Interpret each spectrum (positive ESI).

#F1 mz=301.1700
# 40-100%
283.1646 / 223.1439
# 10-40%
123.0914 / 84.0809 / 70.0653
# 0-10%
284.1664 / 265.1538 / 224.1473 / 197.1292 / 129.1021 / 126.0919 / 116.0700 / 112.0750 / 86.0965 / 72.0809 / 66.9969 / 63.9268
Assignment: Fragments with one fitting formula: 123.0914 C7H11N2+, 84.0809 C5H10N+, 72.0809 C4H10N+, 70.0653 C4H8N+. Often a marker: 84.0809 (lysine or pipecolate immonium); isomers are possible. RT = 33 s

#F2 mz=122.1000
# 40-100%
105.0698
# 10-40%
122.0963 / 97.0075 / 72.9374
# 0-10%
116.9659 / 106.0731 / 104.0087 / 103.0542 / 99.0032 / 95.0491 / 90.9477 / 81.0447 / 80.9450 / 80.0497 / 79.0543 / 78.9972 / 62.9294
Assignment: Unassigned. RT = 39 s

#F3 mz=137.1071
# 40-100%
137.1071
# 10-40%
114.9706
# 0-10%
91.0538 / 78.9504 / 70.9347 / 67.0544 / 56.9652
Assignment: Best ion formula, uncertain: C8H13N2+. Another ion of the same compound would help confirm this. RT = 108 s

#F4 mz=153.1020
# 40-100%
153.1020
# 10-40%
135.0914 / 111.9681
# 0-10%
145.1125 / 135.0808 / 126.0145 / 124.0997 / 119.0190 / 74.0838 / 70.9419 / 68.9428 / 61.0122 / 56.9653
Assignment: C8H13N2O+; most likely C8H12N2O as [M+H]+. No structure assigned. RT = 112 s

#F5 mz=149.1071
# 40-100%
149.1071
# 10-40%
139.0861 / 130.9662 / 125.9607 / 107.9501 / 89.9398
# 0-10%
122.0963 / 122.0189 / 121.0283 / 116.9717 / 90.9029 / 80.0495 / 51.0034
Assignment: Ion formula C9H13N2+; adduct and structure open. Another ion of the same compound would help confirm this. RT = 117 s

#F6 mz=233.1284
# 40-100%
233.1281 [precursor] / 147.0915 [C9H11N2+ (loss of C4H6O2)]
# 10-40%
107.0488 [C7H7O+ (loss of C6H10N2O)]
# 0-10%
98.9839 / 94.0646 [C6H8N+ (loss of C7H9NO2)] / 87.0442 [C4H7O2+ (loss of C9H10N2)] / 84.9599
Assignment: C13H17N2O2+; most likely C13H16N2O2 as [M+H]+. No structure assigned. RT = 134 s

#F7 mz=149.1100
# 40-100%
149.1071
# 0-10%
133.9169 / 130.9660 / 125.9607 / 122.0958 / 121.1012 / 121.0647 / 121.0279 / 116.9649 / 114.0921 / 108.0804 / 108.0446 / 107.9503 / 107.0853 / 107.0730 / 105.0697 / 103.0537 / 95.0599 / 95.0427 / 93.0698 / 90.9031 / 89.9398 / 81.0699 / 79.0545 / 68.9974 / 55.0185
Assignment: Not annotated. RT = 156 s

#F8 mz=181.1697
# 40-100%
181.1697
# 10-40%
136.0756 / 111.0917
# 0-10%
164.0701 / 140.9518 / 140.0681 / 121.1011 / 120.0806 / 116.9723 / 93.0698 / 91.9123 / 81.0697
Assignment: C11H21N2+; most likely C11H20N2 as [M+H]+. No structure assigned. RT = 188 s

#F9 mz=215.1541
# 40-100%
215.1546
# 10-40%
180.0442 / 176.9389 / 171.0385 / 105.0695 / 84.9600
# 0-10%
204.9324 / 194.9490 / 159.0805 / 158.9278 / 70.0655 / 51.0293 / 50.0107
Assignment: C14H19N2+; most likely C14H18N2 as [M+H]+. No structure assigned. RT = 192 s

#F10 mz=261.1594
# 40-100%
261.1594 [precursor]
# 10-40%
147.0915 [C9H11N2+ (loss of C6H10O2)]
# 0-10%
243.0317 / 94.9106 / 61.9263
Assignment: C15H21N2O2+; most likely C15H20N2O2 as [M+H]+. No structure assigned. RT = 194 s

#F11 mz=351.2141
# 40-100%
351.2140 [precursor]
# 10-40%
123.0439 [C7H7O2+]
# 0-10%
333.2424 / 166.1165 / 120.1369 / 116.1069 / 90.9763 / 86.0556
Assignment: Best ion formula, uncertain: C18H32NaO5+. Another ion of the same compound would help confirm this. RT = 379 s

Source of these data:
Sample origin: Mus musculus
Mass spectrometer: Q Exactive
This injection: latitude and longitude as deposited: 42.06 N, 87.67 W; strain: C57BL/6N; treatment: BBS (control); material: stool; sleep: sleep deprivation; method: C18 reverse phase, positive mode, Q Exactive; time: surgery; extract: methanol-water (1:1)
Study: ONR Primary - Stool
